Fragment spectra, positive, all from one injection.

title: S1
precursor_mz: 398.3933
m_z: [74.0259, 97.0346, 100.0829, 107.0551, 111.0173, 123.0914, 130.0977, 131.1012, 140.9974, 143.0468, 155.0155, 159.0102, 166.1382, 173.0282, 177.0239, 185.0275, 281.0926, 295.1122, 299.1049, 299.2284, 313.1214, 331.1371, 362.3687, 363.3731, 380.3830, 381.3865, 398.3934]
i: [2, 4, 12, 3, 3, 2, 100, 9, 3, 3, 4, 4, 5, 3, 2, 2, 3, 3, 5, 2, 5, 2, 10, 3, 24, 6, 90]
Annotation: Precursor loses H2O to 380.3830. Fragments with one fitting formula: 130.0977 C5H12N3O+. RT = 4.2 min

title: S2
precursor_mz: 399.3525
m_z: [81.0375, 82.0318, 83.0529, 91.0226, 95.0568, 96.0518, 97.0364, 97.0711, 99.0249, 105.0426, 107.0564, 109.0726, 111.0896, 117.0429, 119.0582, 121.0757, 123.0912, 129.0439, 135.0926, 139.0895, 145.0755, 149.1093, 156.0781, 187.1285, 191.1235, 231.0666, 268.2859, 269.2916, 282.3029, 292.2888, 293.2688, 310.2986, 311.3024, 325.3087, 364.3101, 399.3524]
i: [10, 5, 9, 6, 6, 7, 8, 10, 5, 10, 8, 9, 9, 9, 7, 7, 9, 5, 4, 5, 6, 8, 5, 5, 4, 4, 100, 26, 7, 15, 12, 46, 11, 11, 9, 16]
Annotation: Fragments with one fitting formula: 145.0755 C9H9N2+, 123.0912 C7H11N2+, 121.0757 C7H9N2+. RT = 3.9 min

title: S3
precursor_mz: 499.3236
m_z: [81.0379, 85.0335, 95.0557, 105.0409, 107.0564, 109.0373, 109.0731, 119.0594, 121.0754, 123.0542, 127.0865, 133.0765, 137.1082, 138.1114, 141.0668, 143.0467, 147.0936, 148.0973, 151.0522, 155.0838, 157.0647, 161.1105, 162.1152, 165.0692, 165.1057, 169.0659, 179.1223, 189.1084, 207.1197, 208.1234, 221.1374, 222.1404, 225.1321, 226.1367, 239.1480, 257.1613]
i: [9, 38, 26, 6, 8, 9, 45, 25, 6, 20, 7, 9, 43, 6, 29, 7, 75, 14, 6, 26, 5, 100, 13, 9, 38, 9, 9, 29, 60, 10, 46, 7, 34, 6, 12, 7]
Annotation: Fragments with one fitting formula: 133.0765 C8H9N2+, 127.0865 C6H11N2O+, 121.0754 C7H9N2+. RT = 4.2 min

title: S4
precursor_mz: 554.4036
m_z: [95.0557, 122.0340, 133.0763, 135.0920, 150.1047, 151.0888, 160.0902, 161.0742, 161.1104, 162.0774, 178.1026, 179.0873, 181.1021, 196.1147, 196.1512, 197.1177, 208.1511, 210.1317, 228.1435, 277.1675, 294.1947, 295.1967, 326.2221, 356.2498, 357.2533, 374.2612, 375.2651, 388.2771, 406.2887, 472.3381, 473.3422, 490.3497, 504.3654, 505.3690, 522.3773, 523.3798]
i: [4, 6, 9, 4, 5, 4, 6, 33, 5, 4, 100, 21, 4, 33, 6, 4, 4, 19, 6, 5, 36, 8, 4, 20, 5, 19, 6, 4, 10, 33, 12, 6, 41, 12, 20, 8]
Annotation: Precursor loses CH4O to 522.3773. Fragments with one fitting formula: 133.0763 C8H9N2+. RT = 3.8 min

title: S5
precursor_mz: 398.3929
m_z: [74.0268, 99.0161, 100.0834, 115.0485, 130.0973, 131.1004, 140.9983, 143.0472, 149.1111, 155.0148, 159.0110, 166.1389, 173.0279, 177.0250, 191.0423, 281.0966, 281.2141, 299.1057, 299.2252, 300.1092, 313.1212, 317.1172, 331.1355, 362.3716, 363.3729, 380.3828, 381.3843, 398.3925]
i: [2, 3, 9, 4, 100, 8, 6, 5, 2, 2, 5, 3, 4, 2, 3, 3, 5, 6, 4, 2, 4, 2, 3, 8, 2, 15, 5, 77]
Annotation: Precursor loses H2O to 380.3828. Fragments with one fitting formula: 130.0973 C5H12N3O+. RT = 4.2 min

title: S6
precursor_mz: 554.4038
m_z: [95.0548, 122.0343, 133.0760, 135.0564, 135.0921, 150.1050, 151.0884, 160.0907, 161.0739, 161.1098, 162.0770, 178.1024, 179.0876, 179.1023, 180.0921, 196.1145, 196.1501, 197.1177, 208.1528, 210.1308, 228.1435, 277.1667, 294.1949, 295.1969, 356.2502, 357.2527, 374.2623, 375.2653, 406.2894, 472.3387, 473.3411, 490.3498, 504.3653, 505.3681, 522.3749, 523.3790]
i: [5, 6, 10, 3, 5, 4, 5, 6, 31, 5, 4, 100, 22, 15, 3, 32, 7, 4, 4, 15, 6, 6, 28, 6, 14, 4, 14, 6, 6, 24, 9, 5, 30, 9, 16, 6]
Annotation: Fragments with one fitting formula: 133.0760 C8H9N2+, 122.0343 C5H4N3O+. RT = 3.8 min

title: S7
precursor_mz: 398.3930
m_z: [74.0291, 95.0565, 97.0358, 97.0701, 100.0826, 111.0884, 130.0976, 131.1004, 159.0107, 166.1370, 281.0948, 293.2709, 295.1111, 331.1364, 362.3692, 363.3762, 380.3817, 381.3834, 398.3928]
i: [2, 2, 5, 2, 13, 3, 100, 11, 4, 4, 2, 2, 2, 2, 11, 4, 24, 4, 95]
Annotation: Precursor loses H2O to 380.3817. Fragments with one fitting formula: 130.0976 C5H12N3O+. RT = 4.2 min

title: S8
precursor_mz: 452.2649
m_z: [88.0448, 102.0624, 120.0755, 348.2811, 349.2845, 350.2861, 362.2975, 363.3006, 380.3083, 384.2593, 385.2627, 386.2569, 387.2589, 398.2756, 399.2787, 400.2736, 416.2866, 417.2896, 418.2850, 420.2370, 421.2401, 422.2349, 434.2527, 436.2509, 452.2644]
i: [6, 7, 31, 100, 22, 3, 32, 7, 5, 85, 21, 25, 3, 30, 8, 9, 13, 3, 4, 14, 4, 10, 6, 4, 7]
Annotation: Precursor loses CH4O to 420.2370, HCl to 416.2866. RT = 4.0 min

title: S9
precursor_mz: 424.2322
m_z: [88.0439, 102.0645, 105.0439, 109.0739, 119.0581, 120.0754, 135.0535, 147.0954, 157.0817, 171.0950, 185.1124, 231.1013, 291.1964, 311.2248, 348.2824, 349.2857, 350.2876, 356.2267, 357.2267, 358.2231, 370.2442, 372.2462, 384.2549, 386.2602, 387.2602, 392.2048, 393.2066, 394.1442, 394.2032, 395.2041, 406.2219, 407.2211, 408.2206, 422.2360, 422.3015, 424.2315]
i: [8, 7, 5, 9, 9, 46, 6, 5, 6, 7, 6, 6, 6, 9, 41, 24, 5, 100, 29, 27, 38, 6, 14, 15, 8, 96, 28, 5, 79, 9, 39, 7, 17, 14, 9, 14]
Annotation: Precursor loses H2O to 406.2219, CH4O to 392.2048. RT = 4.0 min

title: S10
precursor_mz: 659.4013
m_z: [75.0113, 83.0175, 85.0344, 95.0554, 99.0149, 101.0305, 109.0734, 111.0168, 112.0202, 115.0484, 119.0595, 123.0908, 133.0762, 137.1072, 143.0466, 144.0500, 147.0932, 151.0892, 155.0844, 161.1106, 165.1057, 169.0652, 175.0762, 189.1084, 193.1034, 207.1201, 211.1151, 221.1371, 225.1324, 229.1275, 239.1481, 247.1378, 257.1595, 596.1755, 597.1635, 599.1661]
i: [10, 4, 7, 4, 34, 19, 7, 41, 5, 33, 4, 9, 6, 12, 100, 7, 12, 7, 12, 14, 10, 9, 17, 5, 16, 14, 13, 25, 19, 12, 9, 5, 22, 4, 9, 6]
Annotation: Fragments with one fitting formula: 137.1072 C8H13N2+, 133.0762 C8H9N2+. RT = 3.7 min

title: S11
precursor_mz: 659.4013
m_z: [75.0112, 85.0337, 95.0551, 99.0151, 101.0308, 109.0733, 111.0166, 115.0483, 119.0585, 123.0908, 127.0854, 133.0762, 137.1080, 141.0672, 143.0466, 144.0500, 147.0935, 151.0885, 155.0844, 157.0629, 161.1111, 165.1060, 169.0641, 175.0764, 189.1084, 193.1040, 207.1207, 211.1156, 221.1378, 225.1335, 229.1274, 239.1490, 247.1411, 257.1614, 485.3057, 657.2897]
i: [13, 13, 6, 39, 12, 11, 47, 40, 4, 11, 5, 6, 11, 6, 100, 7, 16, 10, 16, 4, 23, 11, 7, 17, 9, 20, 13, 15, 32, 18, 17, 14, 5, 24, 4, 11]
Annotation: Fragments with one fitting formula: 137.1080 C8H13N2+, 133.0762 C8H9N2+. RT = 3.8 min

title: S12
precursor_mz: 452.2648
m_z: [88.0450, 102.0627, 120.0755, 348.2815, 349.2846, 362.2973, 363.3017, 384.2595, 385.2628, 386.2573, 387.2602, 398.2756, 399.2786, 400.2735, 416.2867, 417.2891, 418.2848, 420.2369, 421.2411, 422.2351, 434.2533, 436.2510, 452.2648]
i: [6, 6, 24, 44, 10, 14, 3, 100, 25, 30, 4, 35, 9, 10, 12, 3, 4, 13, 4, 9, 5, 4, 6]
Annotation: Precursor loses CH4O to 420.2369, HCl to 416.2867. RT = 4.0 min

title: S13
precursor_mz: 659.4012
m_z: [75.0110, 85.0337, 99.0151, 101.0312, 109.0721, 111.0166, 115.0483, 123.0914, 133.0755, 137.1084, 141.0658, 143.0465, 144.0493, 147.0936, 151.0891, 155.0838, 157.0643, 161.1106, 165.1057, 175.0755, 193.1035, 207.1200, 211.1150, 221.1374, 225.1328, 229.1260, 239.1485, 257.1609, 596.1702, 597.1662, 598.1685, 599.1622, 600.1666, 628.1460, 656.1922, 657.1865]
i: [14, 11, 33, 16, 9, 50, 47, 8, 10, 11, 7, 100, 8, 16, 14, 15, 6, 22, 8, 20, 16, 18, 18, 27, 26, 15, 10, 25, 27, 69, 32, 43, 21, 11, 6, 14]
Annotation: Fragments with one fitting formula: 141.0658 C6H9N2O2+, 133.0755 C8H9N2+, 123.0914 C7H11N2+. RT = 3.7 min

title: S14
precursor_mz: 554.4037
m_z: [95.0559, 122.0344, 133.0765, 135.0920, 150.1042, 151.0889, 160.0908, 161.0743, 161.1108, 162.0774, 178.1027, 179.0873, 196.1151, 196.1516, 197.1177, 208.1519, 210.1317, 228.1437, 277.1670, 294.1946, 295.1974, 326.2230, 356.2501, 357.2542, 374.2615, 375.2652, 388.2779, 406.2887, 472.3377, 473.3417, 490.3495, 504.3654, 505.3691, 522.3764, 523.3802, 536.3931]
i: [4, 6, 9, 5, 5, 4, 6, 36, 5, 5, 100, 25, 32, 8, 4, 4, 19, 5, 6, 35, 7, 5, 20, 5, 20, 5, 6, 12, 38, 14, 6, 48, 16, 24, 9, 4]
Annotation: Precursor loses CH4O to 522.3764. Fragments with one fitting formula: 135.0920 C8H11N2+, 133.0765 C8H9N2+, 122.0344 C5H4N3O+. RT = 3.7 min

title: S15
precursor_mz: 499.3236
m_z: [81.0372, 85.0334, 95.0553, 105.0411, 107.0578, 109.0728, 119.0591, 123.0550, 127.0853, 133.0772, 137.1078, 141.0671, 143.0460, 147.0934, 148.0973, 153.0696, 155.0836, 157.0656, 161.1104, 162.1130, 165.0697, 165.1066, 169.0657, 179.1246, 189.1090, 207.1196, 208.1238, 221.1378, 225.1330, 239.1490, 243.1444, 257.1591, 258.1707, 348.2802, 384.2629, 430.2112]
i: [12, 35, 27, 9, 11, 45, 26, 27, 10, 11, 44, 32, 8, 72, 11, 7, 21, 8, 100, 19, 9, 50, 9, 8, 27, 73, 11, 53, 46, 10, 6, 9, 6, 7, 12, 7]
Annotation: Fragments with one fitting formula: 137.1078 C8H13N2+, 123.0550 C6H7N2O+. RT = 4.2 min

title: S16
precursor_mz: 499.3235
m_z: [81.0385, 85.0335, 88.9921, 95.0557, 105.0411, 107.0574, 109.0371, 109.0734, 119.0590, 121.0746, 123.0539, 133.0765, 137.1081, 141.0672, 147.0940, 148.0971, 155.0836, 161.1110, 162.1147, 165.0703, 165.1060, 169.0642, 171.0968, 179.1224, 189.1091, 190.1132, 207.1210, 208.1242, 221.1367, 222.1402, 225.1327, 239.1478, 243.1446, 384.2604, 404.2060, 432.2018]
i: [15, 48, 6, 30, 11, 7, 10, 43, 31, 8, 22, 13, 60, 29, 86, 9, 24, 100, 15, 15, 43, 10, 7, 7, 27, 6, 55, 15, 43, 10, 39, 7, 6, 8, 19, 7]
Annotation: Fragments with one fitting formula: 165.0703 C13H9+, 133.0765 C8H9N2+. RT = 4.2 min

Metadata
Sample origin: Moorena bouillonii
Acquired on: impact HD
Study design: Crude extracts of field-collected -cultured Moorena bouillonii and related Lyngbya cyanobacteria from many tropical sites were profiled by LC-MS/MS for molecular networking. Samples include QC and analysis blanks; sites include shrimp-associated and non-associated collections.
Latitude and longitude as deposited: 13.44 N, 144.64 E
Extract: dichloromethane-methanol (2:1)
Material: cyanobacterial biomass
Shrimp association: shrimp
Setting: Guam
Data set: Moorena bouillonii extracts
Keywords: Cyanobacterium, Moorena bouillonii
